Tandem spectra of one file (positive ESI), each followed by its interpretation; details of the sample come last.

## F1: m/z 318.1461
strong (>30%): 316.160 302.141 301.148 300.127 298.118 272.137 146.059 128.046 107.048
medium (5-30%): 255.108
Formula: undetermined. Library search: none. Retention 484 s.

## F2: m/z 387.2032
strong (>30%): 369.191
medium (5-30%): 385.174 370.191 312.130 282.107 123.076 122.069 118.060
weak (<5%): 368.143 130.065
Ion formula probably C20H27N4O4+. Retention 492 s.
Annotated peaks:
  118.060 C3H8N3O2+
  123.076 C3H11N2O3+
  130.065 C9H8N+
  369.191 C20H25N4O3+ (loss of H2O)

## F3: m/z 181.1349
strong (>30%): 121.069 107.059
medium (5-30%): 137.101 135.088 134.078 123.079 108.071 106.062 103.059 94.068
Formula: undetermined. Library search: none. Retention 482 s.

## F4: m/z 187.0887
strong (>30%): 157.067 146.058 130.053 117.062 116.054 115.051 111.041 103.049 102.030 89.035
Formula: undetermined. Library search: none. Retention 485 s.

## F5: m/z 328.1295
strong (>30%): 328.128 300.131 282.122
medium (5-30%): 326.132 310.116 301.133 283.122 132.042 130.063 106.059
Ion C17H18N3O4+, likely [M+H]+ of C17H17N3O4; structure open. Retention 486 s.
Annotated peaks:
  282.122 C16H16N3O2+ (loss of CH2O2)
  300.131 C16H18N3O3+ (loss of CO)
  310.116 C17H16N3O3+ (loss of H2O)
  328.128 C17H18N3O4+ (precursor)

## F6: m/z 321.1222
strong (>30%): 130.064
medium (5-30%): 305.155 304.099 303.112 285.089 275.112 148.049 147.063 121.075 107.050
Low-mass fragments fit 130.064 C9H8N+, 121.075 C7H9N2+. Ranked ion formulas (unconfirmed): C11H21N4O5S+ (score 0.08, explains 44%). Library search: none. Retention 486 s.

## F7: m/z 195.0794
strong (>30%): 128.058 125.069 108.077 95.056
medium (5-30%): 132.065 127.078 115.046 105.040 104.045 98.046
Low-mass fragments fit 132.065 C5H10NO3+. Formula: undetermined. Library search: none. Retention 504 s.

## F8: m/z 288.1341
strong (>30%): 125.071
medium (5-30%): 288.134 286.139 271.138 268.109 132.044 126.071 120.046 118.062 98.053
Ion formula probably C15H18N3O3+. A better scan would help confirm this. Retention 502 s.
Annotated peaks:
  125.071 C6H9N2O+
  132.044 C8H6NO+
  288.134 C15H18N3O3+ (precursor)

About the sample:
Organism: Microbacteriaceae
Mass spectrometer: micrOTOF-Q II
Method: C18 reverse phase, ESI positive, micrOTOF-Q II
Material: bacterial culture extract
Extract: ethyl acetate
Medium: A1 liquid medium
Insecticidal activity class: C
Setting: marine, Antarctica
Title: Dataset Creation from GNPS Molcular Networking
Keywords: Marine, Bacteria
